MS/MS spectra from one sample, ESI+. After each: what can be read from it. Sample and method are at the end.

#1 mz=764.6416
strong (>30%): 491.3737 [C30H51O5+] 109.1013 [C8H13+] 467.3734 [C28H51O5+] 575.5040 [C37H67O4+] 95.0856 [C7H11+] 81.0701 [C6H9+]
medium (5-30%): 173.1172 [C9H17O3+] 93.0702 [C7H9+] 97.1013 [C7H13+] 91.0544 [C7H7+] 83.0856 [C6H11+] 123.1169 [C9H15+] 119.0857 [C9H11+] 155.1066 [C9H15O2+]
weak (<5%): 79.0546 [C6H7+] 121.1012 [C9H13+]
Result: Tentative composition C46H86NO7+. tR 20.7 min.

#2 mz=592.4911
strong (>30%): 295.2267 [C18H31O3+] 277.2162 [C18H29O2+]
medium (5-30%): 81.0702 [C6H9+] 95.0856 [C7H11+] 93.0701 [C7H9+] 121.1014 [C9H13+] 139.1118 [C9H15O+] 109.1013 [C8H13+] 151.1122 [C10H15O+] 276.2690 [C19H34N+] 135.1168 [C10H15+] 107.0856 [C8H11+] 137.0963 [C9H13O+] 79.0544 [C6H7+] 133.1012 [C10H13+] 147.1171 [C11H15+] 119.0857 [C9H11+] 280.2635 [C18H34NO+] 105.0699 [C8H9+] 97.1015 [C7H13+] 91.0544 [C7H7+] 83.0858 [C6H11+] 149.1327 [C11H17+] 95.0494 [C6H7O+] 99.0804 [C6H11O+] 123.1171 [C9H15+]
weak (<5%): 131.0854 [C10H11+] 249.2211 [C17H29O+]
Result: Likely formula C36H62O5 ([M+NH4]+, ion C36H66NO5+). tR 20.8 min.

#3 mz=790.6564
strong (>30%): 493.3890 [C30H53O5+] 109.1013 [C8H13+] 491.3742 [C30H51O5+] 601.5204 [C39H69O4+] 95.0856 [C7H11+] 81.0701 [C6H9+]
medium (5-30%): 173.1175 [C9H17O3+] 121.1014 [C9H13+] 83.0858 [C6H11+] 93.0701 [C7H9+] 135.1166 [C10H15+] 107.0855 [C8H11+] 97.1013 [C7H13+] 265.2535 [C18H33O+] 123.1171 [C9H15+] 79.0545 [C6H7+] 119.0857 [C9H11+] 155.1070 [C9H15O2+] 149.1327 [C11H17+] 133.1011 [C10H13+]
Result: Likely formula C48H84O7 ([M+NH4]+, ion C48H88NO7+). Class: Glycerolipids. tR 20.7 min.

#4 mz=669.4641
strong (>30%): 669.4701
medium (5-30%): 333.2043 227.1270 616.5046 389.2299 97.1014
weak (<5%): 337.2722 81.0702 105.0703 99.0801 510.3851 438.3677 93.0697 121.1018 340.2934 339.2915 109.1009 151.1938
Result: Fragments with one fitting formula: 121.1018 C9H13+, 109.1009 C8H13+, 105.0703 C8H9+, 97.1014 C7H13+, 93.0697 C7H9+, 81.0702 C6H9+. No confident formula. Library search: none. tR 20.5 min.

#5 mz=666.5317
strong (>30%): 293.2112 [C18H29O3+] 339.2896 [C21H39O3+] 631.4937 [C39H67O6+]
medium (5-30%): 81.0699 [C6H9+] 367.2484 [C21H35O5+] 95.0857 [C7H11+] 83.0858 [C6H11+] 121.1012 [C9H13+] 97.1011 [C7H13+]
weak (<5%): 109.1013 [C8H13+] 275.1992
Result: Likely formula C39H68O7 ([M+NH4]+, ion C39H72NO7+). tR 20.8 min.

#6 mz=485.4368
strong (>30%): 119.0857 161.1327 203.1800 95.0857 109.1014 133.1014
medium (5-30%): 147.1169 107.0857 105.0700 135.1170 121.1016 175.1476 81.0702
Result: Tentative formulas, best first: C33H57O2+ (score 0.88, explains 95%). If C33H57O2+: fragment formulas: 203.1800 C15H23+, 175.1476 C13H19+, 161.1327 C12H17+, 147.1169 C11H15+, 135.1170 C10H15+, 133.1014 C10H13+, 121.1016 C9H13+, 119.0857 C9H11+, 109.1014 C8H13+, 107.0857 C8H11+, 105.0700 C8H9+, 95.0857 C7H11+, 81.0702 C6H9+. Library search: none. tR 20.5 min.

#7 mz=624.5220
strong (>30%): 337.2740 [C21H37O3+] 589.4853 [C37H65O5+]
medium (5-30%): 327.2531 [C19H35O4+] 95.0857 [C7H11+] 81.0701 [C6H9+] 83.0855 [C6H11+] 109.1016 [C8H13+] 135.1171 [C10H15+] 217.1952 [C16H25+] 123.1170 [C9H15+] 121.1008 [C9H13+]
weak (<5%): 147.1168 [C11H15+] 149.1317 [C11H17+] 212.7865 93.0699 [C7H9+]
Result: Tentative composition C37H70NO6+. tR 20.9 min.

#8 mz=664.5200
strong (>30%): 293.2112 [C18H29O3+] 337.2738 [C21H37O3+]
medium (5-30%): 629.4778 [C39H65O6+] 95.0857 [C7H11+] 367.2487 [C21H35O5+] 81.0702 [C6H9+] 109.1014 [C8H13+] 93.0700 [C7H9+] 99.0805 [C6H11O+] 275.2005 [C18H27O2+] 79.0545 [C6H7+]
weak (<5%): 133.1018 [C10H13+]
Result: Tentative composition C39H70NO7+. tR 20.5 min.

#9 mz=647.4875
strong (>30%): 647.4866 [C37H68NaO7+ precursor]
medium (5-30%): 335.2195 [C18H32NaO4+] 391.2456 [C21H36NaO5+]
weak (<5%): 313.2735 [C19H37O3+] 81.0701 [C6H9+] 219.1758 95.0859 [C7H11+] 236.2527 251.1248 [C12H20NaO4+] 138.9429
Result: Likely formula C37H68O7 ([M+Na]+, ion C37H68NaO7+). Class: Glycerolipids. tR 20.7 min.

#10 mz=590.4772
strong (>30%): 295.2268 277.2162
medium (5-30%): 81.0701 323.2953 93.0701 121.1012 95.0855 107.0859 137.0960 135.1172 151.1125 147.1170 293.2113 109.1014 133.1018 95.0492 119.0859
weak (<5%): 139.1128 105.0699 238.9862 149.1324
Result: Tentative formulas, best first: C36H64NO5+ (score 0.81, explains 94%). Top candidate: [M+NH4]+ of C36H60O5. If C36H64NO5+: peaks explained: 323.2953 C21H39O2+, 295.2268 C18H31O3+, 293.2113 C18H29O3+, 277.2162 C18H29O2+, 151.1125 C10H15O+, 149.1324 C11H17+, 147.1170 C11H15+, 137.0960 C9H13O+, 135.1172 C10H15+, 133.1018 C10H13+, 121.1012 C9H13+, 119.0859 C9H11+, 109.1014 C8H13+, 107.0859 C8H11+, 105.0699 C8H9+, 95.0855 C7H11+, 95.0492 C6H7O+, 93.0701 C7H9+, 81.0701 C6H9+. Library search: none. tR 20.6 min.

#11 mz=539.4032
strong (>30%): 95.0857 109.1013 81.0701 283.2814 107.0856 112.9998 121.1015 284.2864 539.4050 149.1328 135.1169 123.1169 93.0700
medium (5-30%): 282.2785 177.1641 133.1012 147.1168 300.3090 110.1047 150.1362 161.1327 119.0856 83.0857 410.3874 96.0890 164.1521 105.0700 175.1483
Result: Fragments with one fitting formula: 161.1327 C12H17+, 149.1328 C11H17+, 147.1168 C11H15+, 135.1169 C10H15+, 133.1012 C10H13+, 123.1169 C9H15+, 121.1015 C9H13+, 119.0856 C9H11+, 109.1013 C8H13+, 107.0856 C8H11+, 105.0700 C8H9+, 95.0857 C7H11+, 93.0700 C7H9+, 83.0857 C6H11+, 81.0701 C6H9+. No confident formula. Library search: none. tR 20.6 min.

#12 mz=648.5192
strong (>30%): 335.2577 [C21H35O3+] 81.0701 [C6H9+] 95.0857 [C7H11+] 93.0702 [C7H9+] 259.2059 [C18H27O+] 147.1165 [C11H15+] 109.1011 [C8H13+] 613.4794 119.0855 [C9H11+] 107.0857 [C8H11+] 261.2216 [C18H29O+] 133.1012 [C10H13+] 121.1011 [C9H13+] 161.1327 [C12H17+] 173.1330 [C13H17+] 105.0702 [C8H9+] 159.1169 [C12H15+] 79.0545 [C6H7+] 337.2708 131.0856 [C10H11+]
medium (5-30%): 135.1170 [C10H15+] 91.0544 [C7H7+] 149.1326 [C11H17+] 243.2113 [C18H27+] 595.4715 [C39H63O4+] 145.1014 [C11H13+] 333.2427 [C21H33O3+] 171.1172 [C13H15+]
Result: Tentative composition C39H70NO6+. tR 20.4 min.

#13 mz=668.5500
strong (>30%): 533.4205 339.2908 [C21H39O3+] 493.3886 [C30H53O5+] 81.0702 [C6H9+] 109.1013 [C8H13+] 95.0856 [C7H11+] 121.1012 [C9H13+]
medium (5-30%): 93.0700 [C7H9+] 135.1168 [C10H15+] 107.0855 [C8H11+] 149.1326 [C11H17+] 97.1014 [C7H13+] 277.2159 [C18H29O2+] 351.2550 [C24H33NO+•] 229.1428 [C12H21O4+] 83.0859 [C6H11+] 119.0856 [C9H11+] 615.4974 [C39H67O5+] 111.0806 [C7H11O+] 269.1762 [C15H25O4+] 79.0545 [C6H7+] 618.0536 105.0698 [C8H9+] 161.1333 [C12H17+] 133.1013 [C10H13+] 337.2726 [C21H37O3+] 111.1170 [C8H15+]
weak (<5%): 211.1374
Result: Tentative composition C39H74NO7+. tR 20.7 min.

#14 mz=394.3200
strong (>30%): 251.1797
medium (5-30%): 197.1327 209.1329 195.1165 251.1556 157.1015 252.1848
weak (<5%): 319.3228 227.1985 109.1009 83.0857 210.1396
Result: Tentative composition C28H41O+. The selected precursor is its M+1 isotope peak. tR 20.6 min.

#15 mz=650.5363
strong (>30%): 337.2740 [C21H37O3+] 81.0701 [C6H9+] 95.0856 [C7H11+] 335.2582 [C21H35O3+] 615.4982 [C39H67O5+] 93.0699 [C7H9+] 243.2107 [C18H27+] 121.1012 [C9H13+] 109.1013 [C8H13+] 261.2217 [C18H29O+] 107.0858 [C8H11+] 135.1169 [C10H15+]
medium (5-30%): 79.0544 [C6H7+] 133.1011 [C10H13+] 597.4891 [C39H65O4+] 83.0857 [C6H11+] 119.0856 [C9H11+] 105.0699 [C8H9+] 145.1015 [C11H13+] 147.1170 [C11H15+] 149.1328 [C11H17+] 163.1481 [C12H19+] 91.0543 [C7H7+] 159.1169 [C12H15+] 173.1319 [C13H17+] 131.0855 [C10H11+] 161.1324 [C12H17+] 97.1016 [C7H13+]
Result: Tentative composition C39H72NO6+. tR 20.7 min.

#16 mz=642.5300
strong (>30%): 507.4044 313.2734 [C19H37O3+] 95.0854 [C7H11+] 467.3722 [C28H51O5+] 109.1014 [C8H13+] 81.0701 [C6H9+]
medium (5-30%): 93.0699 [C7H9+] 83.0858 [C6H11+] 351.2543 [C21H35O4+] 135.1168 [C10H15+] 277.2165 [C18H29O2+] 85.1012 [C6H13+] 159.1173 [C12H15+] 229.1437 [C12H21O4+] 79.0545 [C6H7+] 589.4796 121.1010 [C9H13+] 377.3202 119.0858 [C9H11+] 195.1379 [C12H19O2+] 107.0858 [C8H11+] 227.1279 [C12H19O4+] 239.2373 [C16H31O+] 97.1011 [C7H13+] 259.2054 [C18H27O+] 572.2237 161.1320 [C12H17+] 254.1361
Result: Tentative composition C37H72NO7+. tR 20.7 min.

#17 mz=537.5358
strong (>30%): 282.2791 [C18H36NO+] 281.2950 [C18H37N2+]
medium (5-30%): 299.3055 [C18H39N2O+] 537.5356 [C34H69N2O2+ precursor]
Result: Tentatively N-[2-(hexadecanoylamino)ethyl]hexadecanamide, CCCCCCCCCCCCCCCC(=O)NCCNC(=O)CCCCCCCCCCCCCCC or a related isomer (C34H68N2O2, [M+H]+). tR 20.7 min.
Possible structures for C34H68N2O2 [M+H]+ (probability): 0.58 N-[2-(hexadecanoylamino)ethyl]hexadecanamide, CCCCCCCCCCCCCCCC(=O)NCCNC(=O)CCCCCCCCCCCCCCC | 0.04 2-hexyl-N-[2-(2-hexyldecanoylamino)ethyl]decanamide, CCCCCCCCC(CCCCCC)C(=O)NCCNC(=O)C(CCCCCC)CCCCCCCC | 0.38 other

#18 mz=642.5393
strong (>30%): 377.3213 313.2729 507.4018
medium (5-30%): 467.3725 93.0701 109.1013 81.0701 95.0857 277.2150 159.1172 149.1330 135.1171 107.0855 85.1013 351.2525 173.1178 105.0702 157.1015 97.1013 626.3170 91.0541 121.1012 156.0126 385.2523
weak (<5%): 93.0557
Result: Fragments with one fitting formula: 173.1178 C9H17O3+, 159.1172 C12H15+, 157.1015 C12H13+, 149.1330 C11H17+, 135.1171 C10H15+, 121.1012 C9H13+, 109.1013 C8H13+, 107.0855 C8H11+, 105.0702 C8H9+, 97.1013 C7H13+, 95.0857 C7H11+, 93.0701 C7H9+, 91.0541 C7H7+, 85.1013 C6H13+, 81.0701 C6H9+. No confident formula. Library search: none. tR 20.7 min.

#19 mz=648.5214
strong (>30%): 613.4825 [C39H65O5+] 337.2742 [C21H37O3+] 81.0701 [C6H9+] 277.2166 [C18H29O2+] 179.1429 [C12H19O+] 95.0856 [C7H11+]
medium (5-30%): 121.1014 [C9H13+] 351.2532 [C21H35O4+] 335.2597 [C21H35O3+] 93.0697 [C7H9+] 79.0546 [C6H7+] 135.1170 [C10H15+] 107.0856 [C8H11+] 109.1014 [C8H13+] 99.0807 [C6H11O+] 123.1168 [C9H15+] 259.2054 [C18H27O+] 119.0855 [C9H11+] 133.1016 [C10H13+] 91.0543 [C7H7+] 147.1167 [C11H15+] 149.1328 [C11H17+] 161.1327 [C12H17+] 83.0858 [C6H11+] 137.0961 [C9H13O+] 105.0697 [C8H9+] 97.1012 [C7H13+] 151.1124 [C10H15O+]
Result: Tentative composition C39H70NO6+. tR 20.8 min.

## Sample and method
Sample origin: Fusarium culmorum
Instrument: Q-Exactive
Preparation in this study: Extracts from PDA agar plates; untargeted LC-MS/MS on a Q-Exactive.
Medium: PDA agar
Treatment: monoculture
Project: Fusarium - Serratia Interaction
